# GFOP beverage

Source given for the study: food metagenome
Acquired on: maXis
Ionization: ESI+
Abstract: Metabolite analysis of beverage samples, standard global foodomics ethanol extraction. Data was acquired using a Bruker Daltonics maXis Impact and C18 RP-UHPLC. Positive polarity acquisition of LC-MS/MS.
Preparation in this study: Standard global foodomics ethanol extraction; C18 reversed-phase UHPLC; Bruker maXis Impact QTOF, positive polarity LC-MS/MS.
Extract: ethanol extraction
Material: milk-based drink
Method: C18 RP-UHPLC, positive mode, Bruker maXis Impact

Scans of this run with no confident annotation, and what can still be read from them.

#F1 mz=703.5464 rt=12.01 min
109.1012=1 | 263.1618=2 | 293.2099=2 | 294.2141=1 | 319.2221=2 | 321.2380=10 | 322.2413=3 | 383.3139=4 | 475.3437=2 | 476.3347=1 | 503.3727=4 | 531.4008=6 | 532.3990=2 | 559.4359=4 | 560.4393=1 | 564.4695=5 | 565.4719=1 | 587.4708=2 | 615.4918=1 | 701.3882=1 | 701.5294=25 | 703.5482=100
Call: Ion formula probably C41H76NaO7+.

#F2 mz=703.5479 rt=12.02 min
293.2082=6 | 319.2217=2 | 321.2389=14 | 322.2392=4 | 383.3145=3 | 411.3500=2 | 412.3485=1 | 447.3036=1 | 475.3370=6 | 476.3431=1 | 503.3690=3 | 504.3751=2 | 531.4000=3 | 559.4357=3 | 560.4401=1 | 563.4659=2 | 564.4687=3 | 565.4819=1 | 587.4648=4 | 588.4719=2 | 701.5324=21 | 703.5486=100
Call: Ion formula probably C41H76NaO7+.
Structure candidates for C41H76O7 [M+Na]+, most likely first: CCCCCCC(O)CC=CCCCCCCCC(=O)OCCOC(C)COC(=O)CCCCCCCC=CCC(O)CCCCCC 0.13; CCCCCCC(O)CC=CCCCCCCCC(=O)OCC(C)(CO)COC(=O)CCCCCCCC=CCC(O)CCCCCC (in silico) 0.07; something else 0.80
Peak formulas, by exact mass: 703.5486: C41H76NaO7+ (precursor); 587.4648: C35H64NaO5+; 565.4819: C35H65O5+; 563.4659: C35H63O5+; 531.4000: C31H56NaO5+; 503.3690: C29H52NaO5+; 475.3370: C27H48NaO5+; 383.3145: C23H43O4+; 321.2389: C18H34NaO3+; 319.2217: C18H32NaO3+; 293.2082: C16H30NaO3+

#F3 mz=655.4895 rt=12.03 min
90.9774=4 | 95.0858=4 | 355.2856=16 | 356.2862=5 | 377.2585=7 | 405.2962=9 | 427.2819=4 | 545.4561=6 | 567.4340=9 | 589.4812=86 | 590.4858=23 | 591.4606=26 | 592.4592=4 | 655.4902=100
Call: Ion C39H68NaO6+, likely [M+Na]+ of C39H68O6; structure open. Likely class: Glycerolipids.
Peak formulas, by exact mass: 655.4902: C39H68NaO6+ (precursor); 567.4340: C35H60NaO4+; 545.4561: C35H61O4+; 427.2819: C25H40NaO4+; 95.0858: C7H11+

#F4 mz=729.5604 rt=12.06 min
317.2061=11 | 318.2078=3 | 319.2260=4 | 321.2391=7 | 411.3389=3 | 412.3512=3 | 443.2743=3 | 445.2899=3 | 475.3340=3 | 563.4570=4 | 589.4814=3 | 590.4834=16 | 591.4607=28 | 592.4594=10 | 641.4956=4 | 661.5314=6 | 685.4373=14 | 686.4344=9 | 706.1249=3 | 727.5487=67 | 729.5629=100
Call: Ion formula probably C43H78NaO7+. A better scan would help confirm this.

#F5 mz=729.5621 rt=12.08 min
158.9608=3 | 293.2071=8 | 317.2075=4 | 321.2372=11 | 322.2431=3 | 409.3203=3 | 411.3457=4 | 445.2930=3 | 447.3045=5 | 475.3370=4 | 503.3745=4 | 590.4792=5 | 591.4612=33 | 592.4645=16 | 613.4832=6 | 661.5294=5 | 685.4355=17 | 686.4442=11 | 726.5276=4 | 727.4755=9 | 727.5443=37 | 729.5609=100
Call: Ion formula probably C43H78NaO7+. A better scan would help confirm this.

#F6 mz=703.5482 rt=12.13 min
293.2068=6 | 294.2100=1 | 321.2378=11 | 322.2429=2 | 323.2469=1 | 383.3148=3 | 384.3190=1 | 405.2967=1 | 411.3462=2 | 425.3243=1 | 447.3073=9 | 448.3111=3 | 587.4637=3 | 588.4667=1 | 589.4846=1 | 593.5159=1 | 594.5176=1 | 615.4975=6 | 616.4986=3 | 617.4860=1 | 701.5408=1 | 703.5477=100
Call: Ion formula probably C41H76NaO7+.
Peak formulas, by exact mass: 615.4975: C39H67O5+; 587.4637: C35H64NaO5+; 447.3073: C25H44NaO5+; 411.3462: C25H47O4+; 383.3148: C23H43O4+; 321.2378: C18H34NaO3+; 293.2068: C16H30NaO3+

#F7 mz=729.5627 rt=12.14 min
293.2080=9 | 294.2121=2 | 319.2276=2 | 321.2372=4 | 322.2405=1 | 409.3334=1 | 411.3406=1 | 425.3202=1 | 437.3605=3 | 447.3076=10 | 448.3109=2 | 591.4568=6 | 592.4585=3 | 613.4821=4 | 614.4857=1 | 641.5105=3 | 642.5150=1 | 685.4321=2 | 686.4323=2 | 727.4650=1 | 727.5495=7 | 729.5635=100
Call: Ion formula probably C43H78NaO7+.
Peak formulas, by exact mass: 729.5635: C43H78NaO7+ (precursor); 425.3202: C23H46NaO5+; 411.3406: C23H48NaO4+; 321.2372: C18H34NaO3+; 293.2080: C16H30NaO3+

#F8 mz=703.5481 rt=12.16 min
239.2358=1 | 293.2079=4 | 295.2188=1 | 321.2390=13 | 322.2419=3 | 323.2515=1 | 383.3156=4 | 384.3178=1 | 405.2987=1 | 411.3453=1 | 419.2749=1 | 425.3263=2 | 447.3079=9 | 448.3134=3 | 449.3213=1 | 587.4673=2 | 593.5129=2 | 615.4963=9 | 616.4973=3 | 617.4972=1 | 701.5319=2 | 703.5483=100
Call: Ion formula probably C41H76NaO7+.
Peak formulas, by exact mass: 703.5483: C41H76NaO7+ (precursor); 449.3213: C25H46NaO5+; 447.3079: C25H44NaO5+; 425.3263: C25H45O5+; 419.2749: C23H40NaO5+; 405.2987: C25H41O4+; 383.3156: C23H43O4+; 321.2390: C18H34NaO3+; 293.2079: C16H30NaO3+; 239.2358: C16H31O+

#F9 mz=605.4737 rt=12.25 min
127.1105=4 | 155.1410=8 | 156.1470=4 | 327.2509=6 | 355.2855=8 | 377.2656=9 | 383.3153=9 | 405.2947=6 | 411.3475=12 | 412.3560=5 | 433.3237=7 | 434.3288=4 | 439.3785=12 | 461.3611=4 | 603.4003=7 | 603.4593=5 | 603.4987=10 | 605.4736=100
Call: Ion formula probably C35H66NaO6+.
Peak formulas, by exact mass: 605.4736: C35H66NaO6+ (precursor); 461.3611: C27H50NaO4+; 439.3785: C27H51O4+; 411.3475: C25H47O4+; 405.2947: C23H42NaO4+; 383.3153: C23H43O4+; 377.2656: C21H38NaO4+; 127.1105: C8H15O+

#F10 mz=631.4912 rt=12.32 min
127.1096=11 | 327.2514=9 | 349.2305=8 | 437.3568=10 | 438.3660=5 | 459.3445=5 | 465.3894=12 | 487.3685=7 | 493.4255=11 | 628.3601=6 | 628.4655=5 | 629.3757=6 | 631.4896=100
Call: Ion formula probably C37H68NaO6+.
Peak formulas, by exact mass: 631.4896: C37H68NaO6+ (precursor); 493.4255: C31H57O4+; 459.3445: C27H48NaO4+; 437.3568: C25H50NaO4+; 327.2514: C19H35O4+

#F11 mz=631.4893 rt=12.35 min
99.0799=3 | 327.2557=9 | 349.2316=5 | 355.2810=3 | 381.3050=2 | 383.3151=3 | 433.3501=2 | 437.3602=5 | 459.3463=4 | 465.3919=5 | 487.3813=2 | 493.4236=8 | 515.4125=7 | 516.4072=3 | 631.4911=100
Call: Ion formula C37H68NaO6+; adduct and structure open.
Peak formulas, by exact mass: 631.4911: C37H68NaO6+ (precursor); 433.3501: C24H49O6+; 383.3151: C23H43O4+; 349.2316: C19H34NaO4+; 99.0799: C6H11O+

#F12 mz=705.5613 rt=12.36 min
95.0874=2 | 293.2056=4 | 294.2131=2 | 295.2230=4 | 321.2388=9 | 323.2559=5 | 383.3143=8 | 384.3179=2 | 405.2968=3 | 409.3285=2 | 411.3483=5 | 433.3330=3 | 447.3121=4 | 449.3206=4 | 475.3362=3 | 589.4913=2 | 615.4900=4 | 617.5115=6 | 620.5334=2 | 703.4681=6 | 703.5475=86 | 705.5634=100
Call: Ion formula probably C41H78NaO7+. A better scan would help confirm this.

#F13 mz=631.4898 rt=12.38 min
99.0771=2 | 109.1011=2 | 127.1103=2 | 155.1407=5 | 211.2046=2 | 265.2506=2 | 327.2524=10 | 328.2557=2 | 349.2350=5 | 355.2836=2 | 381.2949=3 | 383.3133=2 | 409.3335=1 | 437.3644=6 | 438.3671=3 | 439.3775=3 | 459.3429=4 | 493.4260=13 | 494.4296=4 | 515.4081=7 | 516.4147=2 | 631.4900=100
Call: Ion formula probably C37H68NaO6+.
Peak formulas, by exact mass: 631.4900: C37H68NaO6+ (precursor); 515.4081: C31H56NaO4+; 493.4260: C31H57O4+; 459.3429: C27H48NaO4+; 439.3775: C27H51O4+; 381.2949: C21H42NaO4+; 355.2836: C21H39O4+; 327.2524: C19H35O4+; 211.2046: C14H27O+; 127.1103: C8H15O+; 109.1011: C8H13+

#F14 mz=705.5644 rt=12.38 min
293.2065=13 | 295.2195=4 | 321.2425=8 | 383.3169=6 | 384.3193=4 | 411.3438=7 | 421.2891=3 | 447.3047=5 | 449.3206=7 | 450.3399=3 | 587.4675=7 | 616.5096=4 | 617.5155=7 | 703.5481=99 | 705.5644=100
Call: Ion formula probably C41H78NaO7+. A better scan would help confirm this.

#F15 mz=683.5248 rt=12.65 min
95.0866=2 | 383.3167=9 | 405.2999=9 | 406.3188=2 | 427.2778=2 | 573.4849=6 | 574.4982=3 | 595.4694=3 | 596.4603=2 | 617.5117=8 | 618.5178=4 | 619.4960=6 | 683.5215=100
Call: Ion formula probably C41H72NaO6+.
Peak formulas, by exact mass: 683.5215: C41H72NaO6+ (precursor); 427.2778: C25H40NaO4+; 406.3188: C27H43NaO+•; 405.2999: C25H41O4+

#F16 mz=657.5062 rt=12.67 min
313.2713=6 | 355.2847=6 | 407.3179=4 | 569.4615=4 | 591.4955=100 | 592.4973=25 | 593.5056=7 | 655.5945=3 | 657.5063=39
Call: Ion C39H70NaO6+, likely [M+Na]+ of C39H70O6; structure open. Likely class: Glycerolipids.
Peak formulas, by exact mass: 657.5063: C39H70NaO6+ (precursor); 355.2847: C21H39O4+; 313.2713: C19H37O3+

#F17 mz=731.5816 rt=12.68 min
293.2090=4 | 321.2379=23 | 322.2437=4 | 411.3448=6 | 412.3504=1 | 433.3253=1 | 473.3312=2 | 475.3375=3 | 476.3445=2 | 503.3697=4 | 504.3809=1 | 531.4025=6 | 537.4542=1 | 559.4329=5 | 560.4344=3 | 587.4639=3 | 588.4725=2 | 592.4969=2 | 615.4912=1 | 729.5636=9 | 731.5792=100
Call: Ion formula probably C43H80NaO7+.
Peak formulas, by exact mass: 731.5792: C43H80NaO7+ (precursor); 615.4912: C37H68NaO5+; 587.4639: C35H64NaO5+; 559.4329: C33H60NaO5+; 531.4025: C31H56NaO5+; 503.3697: C29H52NaO5+; 475.3375: C27H48NaO5+; 433.3253: C25H46NaO4+; 321.2379: C18H34NaO3+

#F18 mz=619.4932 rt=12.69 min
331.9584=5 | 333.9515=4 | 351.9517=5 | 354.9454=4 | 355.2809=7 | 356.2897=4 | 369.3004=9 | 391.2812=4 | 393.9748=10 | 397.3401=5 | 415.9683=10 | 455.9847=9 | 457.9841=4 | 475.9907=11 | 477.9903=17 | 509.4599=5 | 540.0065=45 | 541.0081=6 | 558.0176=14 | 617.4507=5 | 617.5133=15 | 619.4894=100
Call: Ion formula C36H68NaO6+; adduct and structure open. Some main peaks are unassigned, so the spectrum may be mixed.

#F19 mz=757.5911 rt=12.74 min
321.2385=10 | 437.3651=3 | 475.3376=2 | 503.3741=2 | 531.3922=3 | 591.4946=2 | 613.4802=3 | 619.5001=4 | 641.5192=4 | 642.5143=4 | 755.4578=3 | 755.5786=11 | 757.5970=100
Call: Ion formula probably C45H82NaO7+. A better scan would help confirm this.

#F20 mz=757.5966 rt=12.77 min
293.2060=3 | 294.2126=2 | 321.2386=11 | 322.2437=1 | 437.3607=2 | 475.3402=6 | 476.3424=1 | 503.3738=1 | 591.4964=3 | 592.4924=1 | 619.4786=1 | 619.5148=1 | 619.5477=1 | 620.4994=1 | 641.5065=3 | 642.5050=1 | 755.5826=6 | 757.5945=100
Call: Ion formula probably C45H82NaO7+.
Peak formulas, by exact mass: 757.5945: C45H82NaO7+ (precursor); 641.5065: C39H70NaO5+; 619.5477: C36H75O7+; 503.3738: C31H51O5+; 321.2386: C18H34NaO3+; 293.2060: C16H30NaO3+

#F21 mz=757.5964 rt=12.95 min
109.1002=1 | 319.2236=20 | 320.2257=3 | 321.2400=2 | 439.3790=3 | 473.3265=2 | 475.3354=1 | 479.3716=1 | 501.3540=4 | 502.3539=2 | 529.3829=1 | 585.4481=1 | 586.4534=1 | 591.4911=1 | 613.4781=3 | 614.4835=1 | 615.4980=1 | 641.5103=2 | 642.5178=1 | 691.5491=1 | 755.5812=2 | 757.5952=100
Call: Ion formula probably C45H82NaO7+.
Peak formulas, by exact mass: 757.5952: C45H82NaO7+ (precursor); 641.5103: C39H70NaO5+; 615.4980: C39H67O5+; 613.4781: C37H66NaO5+; 591.4911: C35H68NaO5+; 585.4481: C35H62NaO5+; 529.3829: C31H54NaO5+; 501.3540: C29H50NaO5+; 475.3354: C27H48NaO5+; 439.3790: C27H51O4+; 319.2236: C18H32NaO3+; 109.1002: C8H13+
